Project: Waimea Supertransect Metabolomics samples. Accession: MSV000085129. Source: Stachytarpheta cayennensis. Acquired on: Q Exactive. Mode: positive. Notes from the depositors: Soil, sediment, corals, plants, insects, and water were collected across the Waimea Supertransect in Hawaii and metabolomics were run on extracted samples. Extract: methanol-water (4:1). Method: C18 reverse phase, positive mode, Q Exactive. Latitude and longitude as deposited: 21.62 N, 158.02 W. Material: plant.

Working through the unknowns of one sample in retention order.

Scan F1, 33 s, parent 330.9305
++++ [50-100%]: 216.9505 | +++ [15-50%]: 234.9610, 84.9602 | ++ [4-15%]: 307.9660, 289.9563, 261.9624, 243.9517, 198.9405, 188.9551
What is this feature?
Reads as inorganic or metal-containing ion.

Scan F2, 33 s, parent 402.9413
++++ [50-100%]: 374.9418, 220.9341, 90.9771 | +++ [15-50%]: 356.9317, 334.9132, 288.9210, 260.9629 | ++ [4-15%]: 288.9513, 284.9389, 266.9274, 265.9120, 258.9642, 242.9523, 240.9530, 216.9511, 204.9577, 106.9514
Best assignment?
Reads as inorganic or metal-containing ion.

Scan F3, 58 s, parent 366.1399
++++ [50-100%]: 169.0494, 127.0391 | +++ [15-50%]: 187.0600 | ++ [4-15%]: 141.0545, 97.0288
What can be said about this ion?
Ranked ion formulas (unconfirmed): C15H28NO5S2+, score 0.10. By mass alone: 141.0545 C7H9O3+, 127.0391 C6H7O3+.

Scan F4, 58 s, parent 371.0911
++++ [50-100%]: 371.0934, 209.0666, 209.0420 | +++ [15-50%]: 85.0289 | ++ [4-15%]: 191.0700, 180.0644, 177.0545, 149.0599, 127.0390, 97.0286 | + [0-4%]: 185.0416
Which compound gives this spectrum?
By mass alone: 127.0390 C6H7O3+, 97.0286 C5H5O2+, 85.0289 C4H5O2+.

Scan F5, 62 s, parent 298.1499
++++ [50-100%]: 166.0723, 101.0601 [C5H9O2+] | +++ [15-50%]: 119.0705 [C5H11O3+]
What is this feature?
C11H24NO8+; most likely C11H20O8 as [M+NH4]+. No structure assigned.

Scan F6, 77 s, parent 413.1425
++++ [50-100%]: 413.1421 [C18H22N4NaO6+ (precursor)] | +++ [15-50%]: 251.0881 [C9H14N3NaO4+•] | ++ [4-15%]: 205.0462 [C6H9N2O6+] | + [0-4%]: 381.2588, 257.7324, 220.1454 [C12H18N3O+]
Annotation?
Ion formula probably C18H22N4NaO6+.

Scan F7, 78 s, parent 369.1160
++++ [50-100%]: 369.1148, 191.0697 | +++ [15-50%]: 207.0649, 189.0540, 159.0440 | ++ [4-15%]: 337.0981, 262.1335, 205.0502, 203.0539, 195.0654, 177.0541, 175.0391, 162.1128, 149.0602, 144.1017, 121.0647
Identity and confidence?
Precursor loses C6H12O6 to 189.0540. By mass alone: 162.1128 C7H16NO3+, 144.1017 C7H14NO2+, 121.0647 C8H9O+.

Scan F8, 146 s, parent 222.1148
++++ [50-100%]: 83.0861 [C6H11+] | +++ [15-50%]: 205.0891 [C9H17O3S+ (loss of NH3)], 176.1067, 158.0961 | ++ [4-15%]: 222.1131, 187.0751, 169.0651, 141.0700, 105.0005 [C3H5O2S+], 101.0965 [C6H13O+]
What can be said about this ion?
Ion formula probably C9H20NO3S+. This spectrum alone may not be enough to confirm it.

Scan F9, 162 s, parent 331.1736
++++ [50-100%]: 151.0753 [C9H11O2+], 123.1169 [C9H15+], 93.0704 [C7H9+], 81.0704 [C6H9+] | +++ [15-50%]: 299.1106, 151.1117 [C10H15O+], 133.1011 [C10H13+], 109.1013 [C8H13+], 107.0858 [C8H11+], 105.0700 [C8H9+], 95.0856 [C7H11+], 95.0498 [C6H7O+], 91.0546 [C7H7+], 85.0291 [C4H5O2+], 83.0496 [C5H7O+] | ++ [4-15%]: 258.9298, 253.0462, 204.8303, 169.0851, 158.9977, 139.0756 [C8H11O2+], 127.0391 [C6H7O3+], 124.9227, 123.0807 [C8H11O+], 121.1008 [C9H13+], 109.0651 [C7H9O+], 79.0549 [C6H7+]
What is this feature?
Ion formula probably C16H27O7+. This ion alone may not settle the call.

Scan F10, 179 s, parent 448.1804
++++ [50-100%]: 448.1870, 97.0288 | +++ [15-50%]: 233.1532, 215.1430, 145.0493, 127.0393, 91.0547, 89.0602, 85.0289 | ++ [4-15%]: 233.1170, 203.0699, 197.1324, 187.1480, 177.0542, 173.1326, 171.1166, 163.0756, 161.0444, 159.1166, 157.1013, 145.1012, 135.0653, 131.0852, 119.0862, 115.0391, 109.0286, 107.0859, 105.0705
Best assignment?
Ranked ion formulas (unconfirmed): C19H30NO11+, score 0.88. Under C19H30NO11+: main product ions: 233.1532 C15H21O2+, 233.1170 C14H17O3+, 215.1430 C15H19O+, 203.0699 C12H11O3+, 197.1324 C15H17+, 187.1480 C14H19+, 177.0542 C10H9O3+, 173.1326 C13H17+, 171.1166 C13H15+, 163.0756 C10H11O2+, 161.0444 C6H9O5+, 159.1166 C12H15+, 157.1013 C12H13+, 145.1012 C11H13+, 145.0493 C6H9O4+, 135.0653 C5H11O4+, 131.0852 C10H11+, 127.0393 C6H7O3+, 119.0862 C9H11+, 115.0391 C5H7O3+, 109.0286 C6H5O2+, 107.0859 C8H11+, 105.0705 C8H9+, 97.0288 C5H5O2+, 91.0547 C7H7+, 89.0602 C4H9O2+, 85.0289 C4H5O2+.

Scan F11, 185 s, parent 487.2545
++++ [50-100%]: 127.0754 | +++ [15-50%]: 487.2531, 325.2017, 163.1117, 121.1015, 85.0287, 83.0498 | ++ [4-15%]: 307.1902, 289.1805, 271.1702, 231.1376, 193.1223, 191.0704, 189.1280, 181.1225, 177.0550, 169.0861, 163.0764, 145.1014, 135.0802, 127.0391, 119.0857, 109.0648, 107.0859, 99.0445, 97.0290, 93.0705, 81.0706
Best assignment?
Ranked ion formulas (unconfirmed): C24H39O10+, score 0.32. Precursor loses C6H10O5 to 325.2017. By mass alone: 163.1117 C11H15O+, 145.1014 C11H13+, 135.0802 C9H11O+, 127.0754 C7H11O2+, 127.0391 C6H7O3+, 121.1015 C9H13+, 119.0857 C9H11+, 109.0648 C7H9O+, 107.0859 C8H11+, 99.0445 C5H7O2+, 97.0290 C5H5O2+, 93.0705 C7H9+, 85.0287 C4H5O2+, 83.0498 C5H7O+.

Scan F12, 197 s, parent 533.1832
++++ [50-100%]: 533.1833 [C21H34NaO14+ (precursor)], 489.1939 [C20H34NaO12+ (loss of CO2)] | +++ [15-50%]: 447.1834 [C18H32NaO11+ (loss of C3H2O3)] | ++ [4-15%]: 285.1304 [C12H22NaO6+], 163.0751 [C10H11O2+], 137.0598 [C8H9O2+] | + [0-4%]: 471.1848 [C20H32NaO11+ (loss of CH2O3)]
What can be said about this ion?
Ion formula probably C21H34NaO14+.

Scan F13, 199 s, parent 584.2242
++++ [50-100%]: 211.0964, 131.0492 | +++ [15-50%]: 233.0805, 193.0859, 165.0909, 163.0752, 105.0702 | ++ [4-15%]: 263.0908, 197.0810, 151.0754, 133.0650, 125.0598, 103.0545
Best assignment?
By mass alone: 125.0598 C7H9O2+, 105.0702 C8H9+.

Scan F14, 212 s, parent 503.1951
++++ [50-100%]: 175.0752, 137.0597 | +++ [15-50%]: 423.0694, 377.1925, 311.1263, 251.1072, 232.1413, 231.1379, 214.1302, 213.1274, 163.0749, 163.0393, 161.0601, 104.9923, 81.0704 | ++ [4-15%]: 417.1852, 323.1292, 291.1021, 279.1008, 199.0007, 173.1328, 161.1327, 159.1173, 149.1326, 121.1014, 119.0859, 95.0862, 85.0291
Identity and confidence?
By mass alone: 173.1328 C13H17+, 161.1327 C12H17+, 159.1173 C12H15+, 149.1326 C11H17+, 121.1014 C9H13+, 119.0859 C9H11+, 95.0862 C7H11+, 81.0704 C6H9+.

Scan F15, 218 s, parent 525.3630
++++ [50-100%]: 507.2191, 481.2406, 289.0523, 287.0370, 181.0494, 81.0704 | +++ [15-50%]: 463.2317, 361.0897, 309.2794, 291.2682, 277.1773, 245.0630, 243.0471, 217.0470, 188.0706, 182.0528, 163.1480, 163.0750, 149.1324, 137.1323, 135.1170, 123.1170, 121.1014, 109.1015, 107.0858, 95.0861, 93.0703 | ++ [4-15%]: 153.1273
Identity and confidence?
Ion formula probably C26H53O10+. This ion alone may not settle the call.

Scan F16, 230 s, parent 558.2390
++++ [50-100%]: 201.0393 [C8H9O6+], 115.0392 [C5H7O3+], 97.0288 [C5H5O2+] | +++ [15-50%]: 219.0497 [C8H11O7+], 105.0186 [C3H5O4+], 87.0081 [C3H3O3+], 85.0289 [C4H5O2+] | ++ [4-15%]: 159.0289 [C6H7O5+], 127.0392 [C6H7O3+], 111.1171 [C8H15+], 87.0446 [C4H7O2+]
Best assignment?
Ion formula probably C22H40NO15+.

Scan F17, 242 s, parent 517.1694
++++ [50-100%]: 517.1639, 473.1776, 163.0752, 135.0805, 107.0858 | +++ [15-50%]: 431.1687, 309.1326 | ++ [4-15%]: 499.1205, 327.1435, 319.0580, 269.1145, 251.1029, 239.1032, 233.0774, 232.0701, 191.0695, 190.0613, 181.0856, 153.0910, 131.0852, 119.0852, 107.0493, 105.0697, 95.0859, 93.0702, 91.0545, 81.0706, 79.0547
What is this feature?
By mass alone: 135.0805 C9H11O+, 107.0858 C8H11+, 107.0493 C7H7O+, 105.0697 C8H9+, 95.0859 C7H11+, 93.0702 C7H9+, 91.0545 C7H7+, 79.0547 C6H7+.

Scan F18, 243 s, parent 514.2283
++++ [50-100%]: 231.1379 [C15H19O2+], 81.0705 [C6H9+] | +++ [15-50%]: 187.1480 [C14H19+], 185.1325 [C14H17+], 159.1168 [C12H15+], 145.1011 [C11H13+], 95.0860 [C7H11+] | ++ [4-15%]: 213.1272 [C15H17O+], 203.1429 [C14H19O+], 175.1481 [C13H19+], 175.0751 [C11H11O2+], 157.1013 [C12H13+], 147.0803 [C10H11O+], 143.0855 [C11H11+], 131.0856 [C10H11+], 129.0700 [C10H9+], 119.0857 [C9H11+], 107.0858 [C8H11+], 93.0704 [C7H9+]
What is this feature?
C24H36NO11+; most likely C24H32O11 as [M+NH4]+. No structure assigned.

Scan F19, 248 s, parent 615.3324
++++ [50-100%]: 287.0547 [C15H11O6+] | +++ [15-50%]: 615.3380 [C29H52NaO12+ (precursor)], 571.3444 [C28H52NaO10+ (loss of CO2)], 289.0531 [C9H14NaO9+], 121.1015 [C9H13+] | ++ [4-15%]: 595.1442, 583.1540, 389.9588, 367.2815 [C20H40NaO4+], 349.2714 [C20H38NaO3+], 245.0635 [C8H14NaO7+], 226.7522, 214.1147, 139.0764 [C8H11O2+], 126.1426, 93.0704 [C7H9+], 85.0292 [C4H5O2+], 81.0707 [C6H9+]
Identity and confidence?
C29H52NaO12+; most likely C29H52O12 as [M+Na]+. No structure assigned. A better scan would help confirm this.
